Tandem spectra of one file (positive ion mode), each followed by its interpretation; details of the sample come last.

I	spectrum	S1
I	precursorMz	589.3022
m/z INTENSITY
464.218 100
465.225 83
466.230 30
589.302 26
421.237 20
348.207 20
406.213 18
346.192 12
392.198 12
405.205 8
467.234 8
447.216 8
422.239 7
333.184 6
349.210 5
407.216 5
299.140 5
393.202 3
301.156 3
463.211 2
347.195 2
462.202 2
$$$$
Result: Likely formula C33H40N4O6 ([M+H]+, ion C33H41N4O6+). Class: Tetrapyrroles and derivatives. Eluted at 275 s.
Peak assignments: m/z 589.302 C33H41N4O6+ precursor | m/z 464.218 C26H30N3O5+ | m/z 421.237 C22H33N2O6+ | m/z 406.213 C24H28N3O3+ | m/z 405.205 C21H29N2O6+ | m/z 392.198 C23H26N3O3+ | m/z 348.207 C22H26N3O+ | m/z 346.192 C22H24N3O+ | m/z 333.184 C18H25N2O4+ | m/z 299.140 C17H19N2O3+
Possible structures for C33H40N4O6 [M+H]+ (probability): CC=C1C(=CC2=NC(=Cc3[nH]c(CC4NC(=O)C(CC)=C4C)c(C)c3CCC(=O)O)C(CCC(=O)O)=C2C)NC(=O)C1C (in silico) (0.13) | other (0.87)

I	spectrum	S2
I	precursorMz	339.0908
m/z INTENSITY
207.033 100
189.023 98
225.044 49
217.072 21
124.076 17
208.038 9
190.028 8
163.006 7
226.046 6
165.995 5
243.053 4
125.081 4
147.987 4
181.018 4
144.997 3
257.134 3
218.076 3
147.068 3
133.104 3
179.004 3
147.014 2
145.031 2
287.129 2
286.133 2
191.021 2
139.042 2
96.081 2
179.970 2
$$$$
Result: Reads as siloxane background ion. Eluted at 233 s.

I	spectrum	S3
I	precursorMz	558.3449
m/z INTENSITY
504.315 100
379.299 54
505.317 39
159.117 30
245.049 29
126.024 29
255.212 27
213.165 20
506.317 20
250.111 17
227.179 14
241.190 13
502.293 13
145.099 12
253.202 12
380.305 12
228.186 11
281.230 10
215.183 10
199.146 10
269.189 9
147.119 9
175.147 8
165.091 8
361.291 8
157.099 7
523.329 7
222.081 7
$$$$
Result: Likely formula C29H51NO7S ([M+H]+, ion C29H52NO7S+). Class: Steroids and steroid derivatives. Eluted at 307 s.
Peak assignments: m/z 504.315 C29H46NO4S+ (3 H2O lost) | m/z 379.299 C27H39O+ | m/z 361.291 C27H37+ | m/z 281.230 C18H33S+ | m/z 255.212 C19H27+ | m/z 250.111 C10H20NO4S+ | m/z 245.049 C10H13O5S+ | m/z 222.081 C8H16NO4S+ | m/z 215.183 C13H27S+ | m/z 213.165 C16H21+ | m/z 165.091 C10H13O2+ | m/z 159.117 C12H15+
Possible structures for C29H51NO7S [M+H]+ (probability): CC(CCCC(C)C1CCC2C3C(O)CC4CC(O)CCC4(C)C3CC(O)C12C)C(=O)NCCS(=O)(=O)O (0.44) | other (0.56)

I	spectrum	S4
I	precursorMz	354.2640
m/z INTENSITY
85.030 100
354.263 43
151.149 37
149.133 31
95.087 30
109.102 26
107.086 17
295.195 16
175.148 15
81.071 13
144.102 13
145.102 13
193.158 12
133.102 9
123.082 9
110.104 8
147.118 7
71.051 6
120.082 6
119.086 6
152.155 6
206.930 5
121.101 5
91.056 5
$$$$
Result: Likely formula C20H35NO4 ([M+H]+, ion C20H36NO4+). Class: Fatty Acyls. Eluted at 302 s.
Peak assignments: m/z 354.263 C20H36NO4+ precursor | m/z 175.148 C13H19+ | m/z 151.149 C11H19+ | m/z 149.133 C11H17+ | m/z 147.118 C11H15+ | m/z 145.102 C11H13+ | m/z 144.102 C7H14NO2+ | m/z 133.102 C10H13+ | m/z 121.101 C9H13+ | m/z 120.082 C8H10N+ | m/z 119.086 C9H11+ | m/z 109.102 C8H13+ | m/z 107.086 C8H11+ | m/z 95.087 C7H11+ | m/z 81.071 C6H9+

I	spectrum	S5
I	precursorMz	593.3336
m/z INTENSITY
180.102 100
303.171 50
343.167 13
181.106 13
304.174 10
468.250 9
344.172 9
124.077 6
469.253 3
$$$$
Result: [M+H]+ of C33H44N4O6; best candidate, uncertain: Urobilinogen, CCC1=C(C)C(Cc2[nH]c(Cc3[nH]c(CC4NC(=O)C(C)=C4CC)c(C)c3CCC(=O)O)c(CCC(=O)O)c2C)NC1=O. Class: Tetrapyrroles and derivatives. Eluted at 321 s.
Peak assignments: m/z 468.250 C26H34N3O5+ | m/z 343.167 C19H23N2O4+ | m/z 303.171 C17H23N2O3+ | m/z 180.102 C10H14NO2+ | m/z 124.077 C7H10NO+
Possible structures for C33H44N4O6 [M+H]+ (probability): Urobilinogen, CCC1=C(C)C(Cc2[nH]c(Cc3[nH]c(CC4NC(=O)C(C)=C4CC)c(C)c3CCC(=O)O)c(CCC(=O)O)c2C)NC1=O (0.69) | CCC1=C(C)C(Cc2[nH]c(Cc3[nH]c(CC4NC(=O)C(CC)=C4C)c(C)c3CCC(=O)O)c(CCC(=O)O)c2C)NC1=O (0.06) | other (0.25)

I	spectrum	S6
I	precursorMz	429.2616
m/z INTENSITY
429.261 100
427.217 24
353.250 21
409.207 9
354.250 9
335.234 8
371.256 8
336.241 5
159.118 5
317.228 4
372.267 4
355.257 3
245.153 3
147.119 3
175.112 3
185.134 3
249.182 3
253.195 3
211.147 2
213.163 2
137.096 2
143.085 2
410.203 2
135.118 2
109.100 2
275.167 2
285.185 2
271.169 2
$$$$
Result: Composition C24H38NaO5+; not identified further. This scan alone may not settle the call. Eluted at 293 s.

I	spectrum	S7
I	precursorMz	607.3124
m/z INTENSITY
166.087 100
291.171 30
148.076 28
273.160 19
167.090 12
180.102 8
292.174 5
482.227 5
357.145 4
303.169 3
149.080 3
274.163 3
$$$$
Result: Likely formula C33H42N4O7 ([M+H]+, ion C33H43N4O7+). Class: Tetrapyrroles and derivatives. Eluted at 284 s.
Peak assignments: m/z 291.171 C16H23N2O3+ | m/z 273.160 C16H21N2O2+ | m/z 180.102 C10H14NO2+ | m/z 166.087 C9H12NO2+ | m/z 148.076 C9H10NO+

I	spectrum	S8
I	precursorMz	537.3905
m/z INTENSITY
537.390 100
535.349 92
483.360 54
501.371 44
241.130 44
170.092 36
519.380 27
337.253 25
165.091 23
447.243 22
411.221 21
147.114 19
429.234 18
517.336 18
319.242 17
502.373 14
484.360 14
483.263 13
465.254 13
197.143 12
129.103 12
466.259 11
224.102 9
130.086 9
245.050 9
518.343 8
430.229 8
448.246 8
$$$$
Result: Composition C30H53N2O6+; not identified further. This scan alone may not settle the call. Eluted at 257 s.

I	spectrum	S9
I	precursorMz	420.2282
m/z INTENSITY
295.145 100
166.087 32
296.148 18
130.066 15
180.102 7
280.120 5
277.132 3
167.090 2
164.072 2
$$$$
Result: Ion formula probably C25H30N3O3+. Eluted at 304 s.
Peak assignments: m/z 295.145 C18H19N2O2+ | m/z 180.102 C10H14NO2+ | m/z 166.087 C9H12NO2+ | m/z 130.066 C9H8N+

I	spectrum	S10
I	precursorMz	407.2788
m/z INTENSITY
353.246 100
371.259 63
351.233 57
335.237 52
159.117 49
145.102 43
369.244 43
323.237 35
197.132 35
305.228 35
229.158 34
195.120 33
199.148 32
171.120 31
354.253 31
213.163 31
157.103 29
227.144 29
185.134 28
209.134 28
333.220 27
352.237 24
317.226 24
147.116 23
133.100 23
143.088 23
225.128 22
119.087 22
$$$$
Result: Composition C24H39O5+; not identified further. Eluted at 278 s.

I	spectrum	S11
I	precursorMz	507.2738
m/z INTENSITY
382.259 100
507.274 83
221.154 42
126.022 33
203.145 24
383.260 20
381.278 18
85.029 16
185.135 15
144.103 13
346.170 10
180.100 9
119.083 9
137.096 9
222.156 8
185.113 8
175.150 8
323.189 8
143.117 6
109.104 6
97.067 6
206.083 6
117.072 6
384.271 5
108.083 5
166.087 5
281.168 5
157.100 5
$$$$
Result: Ion formula probably C23H43N2O8S+. Eluted at 237 s.
Peak assignments: m/z 507.274 C23H43N2O8S+ precursor | m/z 382.259 C21H36NO5+ | m/z 346.170 C16H28NO5S+ | m/z 323.189 C15H31O5S+ | m/z 221.154 C14H21O2+ | m/z 206.083 C11H12NO3+ | m/z 203.145 C14H19O+ | m/z 175.150 C13H19+ | m/z 166.087 C9H12NO2+ | m/z 144.103 C7H14NO2+ | m/z 137.096 C9H13O+ | m/z 126.022 C2H8NO3S+ | m/z 85.029 C4H5O2+

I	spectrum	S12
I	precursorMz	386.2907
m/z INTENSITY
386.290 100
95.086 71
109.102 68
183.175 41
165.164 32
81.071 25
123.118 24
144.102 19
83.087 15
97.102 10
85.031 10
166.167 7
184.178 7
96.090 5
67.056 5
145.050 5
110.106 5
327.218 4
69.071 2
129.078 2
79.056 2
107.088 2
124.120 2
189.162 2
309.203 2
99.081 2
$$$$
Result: Likely formula C21H39NO5 ([M+H]+, ion C21H40NO5+). Eluted at 318 s.
Peak assignments: m/z 386.290 C21H40NO5+ precursor | m/z 327.218 C18H31O5+ (C3H9N lost) | m/z 183.175 C12H23O+ | m/z 165.164 C12H21+ | m/z 145.050 C6H9O4+ | m/z 144.102 C7H14NO2+ | m/z 123.118 C9H15+ | m/z 109.102 C8H13+ | m/z 97.102 C7H13+ | m/z 95.086 C7H11+

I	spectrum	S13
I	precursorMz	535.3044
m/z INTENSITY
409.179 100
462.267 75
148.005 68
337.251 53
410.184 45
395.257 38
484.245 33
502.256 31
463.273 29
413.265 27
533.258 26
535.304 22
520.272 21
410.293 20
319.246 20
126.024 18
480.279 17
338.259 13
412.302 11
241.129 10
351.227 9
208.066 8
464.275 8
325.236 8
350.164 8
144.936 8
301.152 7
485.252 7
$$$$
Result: Likely formula C25H46N2O8S ([M+H]+, ion C25H47N2O8S+). This scan alone may not settle the call. Eluted at 267 s.
Peak assignments: m/z 535.304 C25H47N2O8S+ precursor | m/z 413.265 C21H37N2O6+ | m/z 395.257 C21H35N2O5+ | m/z 350.164 C15H28NO6S+ | m/z 338.259 C19H34N2O3+• | m/z 337.251 C19H33N2O3+ | m/z 325.236 C14H33N2O6+ | m/z 319.246 C21H35S+ | m/z 241.129 C9H21O7+
Possible structures for C25H46N2O8S [M+H]+ (probability): C[N+](C)(C)CC(CC(=O)[O-])OC(=O)CCCCCCCC=CCCCCCC(=O)NCCS(=O)(=O)O (in silico) (0.16) | other (0.84)

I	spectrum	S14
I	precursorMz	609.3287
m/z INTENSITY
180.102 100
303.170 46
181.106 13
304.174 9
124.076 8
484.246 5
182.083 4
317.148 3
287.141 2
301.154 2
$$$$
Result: Likely formula C33H44N4O7 ([M+H]+, ion C33H45N4O7+). Class: Tetrapyrroles and derivatives. Eluted at 266 s.
Peak assignments: m/z 484.246 C26H34N3O6+ | m/z 303.170 C17H23N2O3+ | m/z 180.102 C10H14NO2+ | m/z 124.076 C7H10NO+
Possible structures for C33H44N4O7 [M+H]+ (probability): CCC1=C(C)C(Cc2[nH]c(Cc3[nH]c(CC4NC(=O)C(C)=C4CCO)c(C)c3CCC(=O)O)c(CCC(=O)O)c2C)NC1=O (0.30) | CC=C1C(=O)NC(Cc2[nH]c(Cc3[nH]c(=CC4NC(=O)C(C)C4CC)c(=CO)c3CCC(=O)O)c(CCC(=O)O)c2C)C1C (0.04) | CCC1C(=O)NC(Cc2[nH]c(Cc3[nH]c(C=C4NC(=O)C(C)C4CC)c(C)c3CCC(=O)O)c(CCC(=O)O)c2C)C1=CO (0.04) | other (0.62)

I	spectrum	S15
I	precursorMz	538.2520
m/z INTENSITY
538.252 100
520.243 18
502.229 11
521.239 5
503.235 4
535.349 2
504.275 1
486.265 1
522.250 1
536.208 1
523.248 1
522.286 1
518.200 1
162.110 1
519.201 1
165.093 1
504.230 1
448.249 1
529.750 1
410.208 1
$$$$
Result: Neutral losses: H2O to 520.243. Candidate ion formulas, none certain: C30H34F2N3O4+ (score 0.16, explains 54%); C27H35F3N3O5+ (score 0.11, explains 54%). Eluted at 299 s.

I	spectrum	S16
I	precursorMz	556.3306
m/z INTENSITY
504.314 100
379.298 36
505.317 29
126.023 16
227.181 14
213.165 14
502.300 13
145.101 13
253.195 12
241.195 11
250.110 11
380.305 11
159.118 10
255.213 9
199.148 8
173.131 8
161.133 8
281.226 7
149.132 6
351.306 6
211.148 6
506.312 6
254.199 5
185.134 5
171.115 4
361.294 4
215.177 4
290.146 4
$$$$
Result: Tentatively CC(CCC(O)C(C)C(=O)NCCS(=O)(=O)O)C1CCC2C3C(O)CC4CC(O)CCC4(C)C3CC(O)C12C or a related isomer (C29H51NO8S, [M+H-H2O]+). Class: Steroids and steroid derivatives. Eluted at 306 s.
Peak assignments: m/z 506.312 C28H44NO7+ (CH6S lost) | m/z 502.300 C29H44NO4S+ (3 H2O lost) | m/z 361.294 C24H41S+ | m/z 351.306 C26H39+ | m/z 255.213 C19H27+ | m/z 253.195 C19H25+ | m/z 241.195 C18H25+ | m/z 227.181 C17H23+ | m/z 213.165 C16H21+ | m/z 211.148 C16H19+ | m/z 199.148 C15H19+ | m/z 185.134 C14H17+ | m/z 161.133 C12H17+ | m/z 159.118 C12H15+ | m/z 145.101 C11H13+ | m/z 126.023 C2H8NO3S+

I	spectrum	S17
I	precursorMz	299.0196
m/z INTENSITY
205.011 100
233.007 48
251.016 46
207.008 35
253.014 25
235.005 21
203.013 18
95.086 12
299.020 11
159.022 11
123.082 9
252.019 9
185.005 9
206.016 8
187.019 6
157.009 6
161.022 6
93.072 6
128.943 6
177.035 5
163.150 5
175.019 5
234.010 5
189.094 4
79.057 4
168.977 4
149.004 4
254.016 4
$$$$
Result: Reads as metal adduct ion. Eluted at 302 s.

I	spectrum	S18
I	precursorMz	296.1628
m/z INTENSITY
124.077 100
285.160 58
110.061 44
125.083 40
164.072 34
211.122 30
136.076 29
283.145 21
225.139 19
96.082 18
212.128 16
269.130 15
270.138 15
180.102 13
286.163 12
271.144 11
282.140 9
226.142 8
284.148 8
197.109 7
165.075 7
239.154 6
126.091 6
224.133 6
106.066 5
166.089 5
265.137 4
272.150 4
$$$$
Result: Fragments with one fitting formula: 136.076 C8H10NO+, 124.077 C7H10NO+, 106.066 C7H8N+, 96.082 C6H10N+. Eluted at 245 s.

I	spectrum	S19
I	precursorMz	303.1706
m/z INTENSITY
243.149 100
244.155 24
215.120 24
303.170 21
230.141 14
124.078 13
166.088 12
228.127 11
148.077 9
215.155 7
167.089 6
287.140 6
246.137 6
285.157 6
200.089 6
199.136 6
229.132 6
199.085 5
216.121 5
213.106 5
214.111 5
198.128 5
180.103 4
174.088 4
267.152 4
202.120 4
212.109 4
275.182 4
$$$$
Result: Ion formula probably C17H23N2O3+. This spectrum alone may not be enough to confirm it. Eluted at 288 s.
Peak assignments: m/z 303.170 C17H23N2O3+ precursor | m/z 287.140 C16H19N2O3+ (CH4 lost) | m/z 243.149 C15H19N2O+ (C2H4O2 lost) | m/z 228.127 C14H16N2O+• | m/z 215.155 C14H19N2+ (C3H4O3 lost) | m/z 198.128 C14H16N+ | m/z 180.103 C10H14NO2+ | m/z 148.077 C9H10NO+
Possible structures for C17H22N2O3 [M+H]+ (probability): CCC1=C(C)C(=O)NC1=Cc1[nH]c(C)c(CCC(=O)O)c1C (0.11) | other (0.89)

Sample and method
Species: Acinonyx jubatus
Mass spectrometer: maXis
Treatment: diet transition phase 2
Material: feces
Method: C18 UHPLC, maXis Q-TOF, positive mode
Extract: 50% methanol
Dataset: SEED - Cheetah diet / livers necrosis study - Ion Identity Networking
